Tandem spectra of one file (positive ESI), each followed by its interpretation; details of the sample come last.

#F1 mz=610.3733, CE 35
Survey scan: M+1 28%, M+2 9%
LARGE [>25%]: 184.0765 [C12H10NO+]
Interpretation: Tentatively the lipid PC 21:1;O2 (C29H56NO10P, [M+H]+). Confidence 0.51. It comes off at 2610 s.

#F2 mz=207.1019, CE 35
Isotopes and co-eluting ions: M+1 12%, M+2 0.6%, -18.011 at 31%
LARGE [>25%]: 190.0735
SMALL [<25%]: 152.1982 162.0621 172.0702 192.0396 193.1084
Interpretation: Ion formula probably C12H15O3+. This ion alone may not settle the call. It comes off at 1794 s.

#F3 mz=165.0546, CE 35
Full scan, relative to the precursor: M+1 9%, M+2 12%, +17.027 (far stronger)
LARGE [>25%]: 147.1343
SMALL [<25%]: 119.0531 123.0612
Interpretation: Composition C9H9O3+; not identified further. This ion alone may not settle the call. Some main peaks are unassigned, so the spectrum may be mixed. It comes off at 762 s.

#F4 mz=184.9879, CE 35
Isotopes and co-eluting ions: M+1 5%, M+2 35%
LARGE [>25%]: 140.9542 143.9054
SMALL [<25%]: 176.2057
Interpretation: Reads as inorganic or metal-containing ion. Confidence 0.65. It comes off at 3412 s.

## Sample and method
Listed for the study as a whole: Physcomitrium patens, blank sample
Acquired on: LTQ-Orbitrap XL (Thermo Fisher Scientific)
This injection: organism: Physcomitrium patens; tissue: gametophore; treatment: 18O treatment; strain: Gransden
Title: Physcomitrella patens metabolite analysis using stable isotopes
